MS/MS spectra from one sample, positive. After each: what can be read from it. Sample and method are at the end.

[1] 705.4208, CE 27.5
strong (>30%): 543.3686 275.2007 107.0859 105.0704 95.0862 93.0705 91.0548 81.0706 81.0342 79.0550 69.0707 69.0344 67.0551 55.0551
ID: Losses from the precursor: C6H10O5 to 543.3686. Small ions: 107.0859 C8H11+, 105.0704 C8H9+, 95.0862 C7H11+, 93.0705 C7H9+, 91.0548 C7H7+.

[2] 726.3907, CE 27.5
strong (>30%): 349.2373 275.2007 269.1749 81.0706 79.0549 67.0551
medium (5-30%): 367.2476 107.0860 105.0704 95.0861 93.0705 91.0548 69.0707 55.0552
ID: Small ions: 107.0860 C8H11+, 105.0704 C8H9+, 95.0861 C7H11+, 93.0705 C7H9+, 91.0548 C7H7+.

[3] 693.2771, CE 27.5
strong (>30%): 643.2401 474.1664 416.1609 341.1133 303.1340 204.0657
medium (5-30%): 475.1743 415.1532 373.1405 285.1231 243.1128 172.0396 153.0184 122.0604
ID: Ranked ion formulas (unconfirmed): C35H41N4O11+ 0.13. Small ions: 122.0604 C7H8NO+.

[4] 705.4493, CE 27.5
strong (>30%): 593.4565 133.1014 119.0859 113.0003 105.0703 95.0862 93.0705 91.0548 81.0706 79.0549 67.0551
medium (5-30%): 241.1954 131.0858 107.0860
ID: Small ions: 133.1014 C10H13+, 131.0858 C10H11+, 119.0859 C9H11+, 107.0860 C8H11+, 105.0703 C8H9+, 95.0862 C7H11+, 93.0705 C7H9+, 91.0548 C7H7+.

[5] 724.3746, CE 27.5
strong (>30%): 365.2324 [C21H33O5+] 291.1955 [C18H27O3+]
medium (5-30%): 477.2798 267.1594 [C15H23O4+] 193.1225 [C12H17O2+] 105.0703 [C8H9+] 93.0704 [C7H9+] 91.0548 [C7H7+] 81.0706 [C6H9+] 81.0342 [C5H5O+] 79.0549 [C6H7+] 69.0707 [C5H9+] 67.0551 [C5H7+] 55.0551 [C4H7+]
ID: Ion C33H58NO16+, likely [M+NH4]+ of C33H54O16; structure open.

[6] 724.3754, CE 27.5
strong (>30%): 365.2325 [C21H33O5+] 291.1954 [C18H27O3+]
medium (5-30%): 285.1697 [C15H25O5+] 223.1331 [C13H19O3+] 119.0859 [C9H11+] 107.0860 [C8H11+] 105.0705 [C8H9+] 93.0704 [C7H9+] 91.0548 [C7H7+] 81.0706 [C6H9+] 79.0550 [C6H7+] 69.0707 [C5H9+] 67.0551 [C5H7+] 55.0552 [C4H7+]
ID: Ion C33H58NO16+, likely [M+NH4]+ of C33H54O16; structure open.

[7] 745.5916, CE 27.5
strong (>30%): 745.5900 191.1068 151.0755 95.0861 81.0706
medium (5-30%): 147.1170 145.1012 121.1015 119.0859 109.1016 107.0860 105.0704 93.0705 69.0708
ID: Small ions: 151.0755 C9H11O2+, 147.1170 C11H15+, 145.1012 C11H13+, 121.1015 C9H13+, 119.0859 C9H11+, 109.1016 C8H13+, 107.0860 C8H11+, 105.0704 C8H9+, 95.0861 C7H11+, 93.0705 C7H9+.

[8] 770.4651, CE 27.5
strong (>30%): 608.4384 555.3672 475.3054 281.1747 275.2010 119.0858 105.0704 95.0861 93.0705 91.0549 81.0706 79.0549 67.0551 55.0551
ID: Small ions: 119.0858 C9H11+, 105.0704 C8H9+, 95.0861 C7H11+, 93.0705 C7H9+, 91.0549 C7H7+.

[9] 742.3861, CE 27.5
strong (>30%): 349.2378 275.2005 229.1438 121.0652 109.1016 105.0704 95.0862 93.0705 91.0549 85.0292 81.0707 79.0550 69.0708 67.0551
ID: Small ions: 121.0652 C8H9O+, 109.1016 C8H13+, 105.0704 C8H9+, 93.0705 C7H9+, 91.0549 C7H7+.

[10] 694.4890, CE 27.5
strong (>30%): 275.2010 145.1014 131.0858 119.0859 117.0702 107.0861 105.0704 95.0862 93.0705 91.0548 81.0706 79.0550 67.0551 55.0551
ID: Small ions: 145.1014 C11H13+, 131.0858 C10H11+, 119.0859 C9H11+, 117.0702 C9H9+, 107.0861 C8H11+, 105.0704 C8H9+, 95.0862 C7H11+, 93.0705 C7H9+, 91.0548 C7H7+.

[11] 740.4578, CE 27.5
strong (>30%): 543.3683 [C33H51O6+] 335.2580 [C21H35O3+] 283.1540 [C15H23O5+] 227.1278 [C12H19O4+] 163.1118 [C11H15O+] 135.1169 [C10H15+] 95.0861 [C7H11+] 93.0705 [C7H9+] 81.0706 [C6H9+] 79.0549 [C6H7+] 67.0551 [C5H7+]
medium (5-30%): 145.1013 [C11H13+] 121.1015 [C9H13+] 107.0860 [C8H11+]
ID: Best ion formula, uncertain: C39H66NO12+.

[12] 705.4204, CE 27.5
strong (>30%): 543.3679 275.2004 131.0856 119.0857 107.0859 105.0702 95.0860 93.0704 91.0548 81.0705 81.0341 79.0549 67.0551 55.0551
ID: Losses from the precursor: C6H10O5 to 543.3679. Small ions: 131.0856 C10H11+, 119.0857 C9H11+, 107.0859 C8H11+, 105.0702 C8H9+, 95.0860 C7H11+, 93.0704 C7H9+, 91.0548 C7H7+, 81.0341 C5H5O+.

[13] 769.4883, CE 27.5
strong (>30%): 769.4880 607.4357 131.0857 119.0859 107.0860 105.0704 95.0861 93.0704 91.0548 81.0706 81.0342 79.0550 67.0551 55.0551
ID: Losses from the precursor: C6H10O5 to 607.4357. Small ions: 131.0857 C10H11+, 119.0859 C9H11+, 107.0860 C8H11+, 105.0704 C8H9+, 95.0861 C7H11+, 93.0704 C7H9+, 91.0548 C7H7+.

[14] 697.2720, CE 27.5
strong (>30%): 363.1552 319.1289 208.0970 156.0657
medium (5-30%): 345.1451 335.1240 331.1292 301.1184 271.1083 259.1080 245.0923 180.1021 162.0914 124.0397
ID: Ranked ion formulas (unconfirmed): C34H41N4O12+ 0.14. Small ions: 156.0657 C7H10NO3+, 124.0397 C6H6NO2+.

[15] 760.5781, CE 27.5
strong (>30%): 133.0861 [C6H13O3+] 89.0604 [C4H9O2+] 85.1019 [C6H13+] 71.0864 [C5H11+] 59.0501 [C3H7O+] 57.0708 [C4H9+]
medium (5-30%): 415.2534 [C18H39O10+] 271.2638 [C17H35O2+] 213.2216 [C14H29O+] 177.1124 [C8H17O4+] 155.1798 [C11H23+] 117.0914 [C6H13O2+] 99.1175 [C7H15+] 87.0448 [C4H7O2+]
ID: Ion C38H82NO13+, likely [M+NH4]+ of C38H78O13; structure open.
Candidates for C38H78O13 [M+NH4]+, with the chance of each: CCCCCCCCCCOCC(C)OCC(C)OCC(C)OCC(C)OCCOCCOCCOCCOCCOCCOCCOCCO (in silico): 0.21 | other: 0.79

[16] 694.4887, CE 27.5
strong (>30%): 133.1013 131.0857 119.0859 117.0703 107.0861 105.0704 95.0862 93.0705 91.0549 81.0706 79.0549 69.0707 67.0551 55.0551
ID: Small ions: 133.1013 C10H13+, 131.0857 C10H11+, 119.0859 C9H11+, 117.0703 C9H9+, 107.0861 C8H11+, 105.0704 C8H9+, 95.0862 C7H11+, 93.0705 C7H9+, 91.0549 C7H7+.

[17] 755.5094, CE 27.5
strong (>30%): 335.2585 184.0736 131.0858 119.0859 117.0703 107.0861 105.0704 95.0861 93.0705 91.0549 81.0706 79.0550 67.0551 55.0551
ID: Small ions: 131.0858 C10H11+, 119.0859 C9H11+, 117.0703 C9H9+, 107.0861 C8H11+, 105.0704 C8H9+, 95.0861 C7H11+, 93.0705 C7H9+, 91.0549 C7H7+.

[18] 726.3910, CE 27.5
strong (>30%): 351.2534 [C21H35O4+] 269.1750 [C15H25O4+] 259.2059 [C18H27O+] 133.1014 [C10H13+] 119.0860 [C9H11+] 107.0861 [C8H11+] 105.0704 [C8H9+] 95.0861 [C7H11+] 93.0705 [C7H9+] 91.0549 [C7H7+] 85.0291 [C4H5O2+] 81.0707 [C6H9+] 79.0550 [C6H7+] 67.0551 [C5H7+]
ID: Best ion formula, uncertain: C33H60NO16+.

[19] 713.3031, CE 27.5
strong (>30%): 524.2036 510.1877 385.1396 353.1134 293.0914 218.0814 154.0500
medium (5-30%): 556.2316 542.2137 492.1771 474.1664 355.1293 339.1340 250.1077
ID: Small ions: 154.0500 C7H8NO3+.

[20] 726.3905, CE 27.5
strong (>30%): 351.2531 [C21H35O4+] 269.1750 [C15H25O4+] 259.2060 [C18H27O+] 133.1013 [C10H13+] 119.0859 [C9H11+] 107.0860 [C8H11+] 105.0704 [C8H9+] 95.0861 [C7H11+] 93.0705 [C7H9+] 91.0548 [C7H7+] 85.0291 [C4H5O2+] 81.0706 [C6H9+] 79.0550 [C6H7+] 67.0551 [C5H7+]
ID: Best ion formula, uncertain: C33H60NO16+.

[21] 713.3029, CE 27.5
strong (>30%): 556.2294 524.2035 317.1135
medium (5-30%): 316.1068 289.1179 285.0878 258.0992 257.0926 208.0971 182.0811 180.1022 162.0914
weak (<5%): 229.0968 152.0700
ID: Ranked ion formulas (unconfirmed): C35H45N4O12+ 0.11.

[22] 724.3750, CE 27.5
strong (>30%): 477.2844 365.2324 [C21H33O5+] 291.1955 [C18H27O3+] 267.1592 [C15H23O4+] 91.0549 [C7H7+] 81.0706 [C6H9+] 81.0342 [C5H5O+] 67.0551 [C5H7+]
medium (5-30%): 459.2741 285.1697 [C15H25O5+] 107.0860 [C8H11+] 95.0497 [C6H7O+] 93.0705 [C7H9+] 79.0549 [C6H7+]
ID: Ion C33H58NO16+, likely [M+NH4]+ of C33H54O16; structure open.

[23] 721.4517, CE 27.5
strong (>30%): 527.3736 [C33H51O5+] 503.3734 [C31H51O5+] 133.1014 [C10H13+] 131.0857 [C10H11+] 119.0859 [C9H11+] 107.0860 [C8H11+] 105.0704 [C8H9+] 95.0861 [C7H11+] 93.0705 [C7H9+] 91.0548 [C7H7+] 81.0706 [C6H9+] 81.0342 [C5H5O+] 79.0550 [C6H7+] 67.0551 [C5H7+]
ID: Best ion formula, uncertain: C40H65O11+.

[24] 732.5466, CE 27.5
strong (>30%): 133.0861 [C6H13O3+] 89.0604 [C4H9O2+] 85.1018 [C6H13+] 71.0863 [C5H11+] 59.0500 [C3H7O+] 57.0708 [C4H9+]
medium (5-30%): 459.2804 [C20H43O11+] 257.2479 [C16H33O2+] 199.2058 [C13H27O+] 177.1123 [C8H17O4+] 141.1639 [C10H21+] 117.0916 [C6H13O2+] 99.1172 [C7H15+] 87.0448 [C4H7O2+]
ID: [M+NH4]+ of C36H74O13; a weak lead is CCCCCCCCCCCCOCCOCCOCCOCCOCCOCCOCCOCCOCCOCCOCCOCCO or something close to it.
Candidates for C36H74O13 [M+NH4]+, with the chance of each: CCCCCCCCCCCCOCCOCCOCCOCCOCCOCCOCCOCCOCCOCCOCCOCCO: 0.53 | other: 0.47

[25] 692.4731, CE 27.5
strong (>30%): 559.3638 [C33H51O7+] 291.1954 [C18H27O3+] 93.0705 [C7H9+] 91.0548 [C7H7+] 81.0706 [C6H9+] 79.0549 [C6H7+] 69.0707 [C5H9+] 67.0551 [C5H7+] 55.0551 [C4H7+]
medium (5-30%): 365.2331 [C21H33O5+] 119.0859 [C9H11+] 107.0860 [C8H11+] 105.0702 [C8H9+] 95.0861 [C7H11+]
ID: Ion C39H66NO9+, likely [M+NH4]+ of C39H62O9; structure open.

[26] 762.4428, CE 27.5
strong (>30%): 762.4422 [C41H64NO12+ precursor] 121.0652 [C8H9O+]
medium (5-30%): 600.3911 [C35H54NO7+] 145.1014 [C11H13+] 131.0858 [C10H11+] 119.0859 [C9H11+] 105.0704 [C8H9+] 93.0705 [C7H9+] 91.0549 [C7H7+] 85.0291 [C4H5O2+] 81.0706 [C6H9+] 79.0550 [C6H7+] 67.0551 [C5H7+] 61.0293 [C2H5O2+]
ID: Ion C41H64NO12+, likely [M+H]+ of C41H63NO12; structure open.

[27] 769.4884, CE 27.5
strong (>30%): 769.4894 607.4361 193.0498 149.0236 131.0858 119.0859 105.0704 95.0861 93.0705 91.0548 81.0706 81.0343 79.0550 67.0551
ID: Losses from the precursor: C6H10O5 to 607.4361. Small ions: 131.0858 C10H11+, 119.0859 C9H11+, 105.0704 C8H9+, 95.0861 C7H11+, 93.0705 C7H9+, 91.0548 C7H7+.

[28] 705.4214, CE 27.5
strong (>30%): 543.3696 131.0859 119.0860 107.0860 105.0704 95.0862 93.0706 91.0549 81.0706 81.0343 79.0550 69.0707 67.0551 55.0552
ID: Losses from the precursor: C6H10O5 to 543.3696. Small ions: 131.0859 C10H11+, 119.0860 C9H11+, 107.0860 C8H11+, 105.0704 C8H9+, 95.0862 C7H11+.

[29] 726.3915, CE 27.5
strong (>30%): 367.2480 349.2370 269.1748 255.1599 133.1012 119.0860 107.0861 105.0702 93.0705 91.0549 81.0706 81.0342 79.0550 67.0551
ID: Small ions: 133.1012 C10H13+, 119.0860 C9H11+, 107.0861 C8H11+, 105.0702 C8H9+, 93.0705 C7H9+.

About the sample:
Organism listed for the study: Calliandra haematocephala
Mass spectrometer: Q Exactive
Study: Reference metabolome of Calliandra haematocephala, several tissues, redundant spectra removed
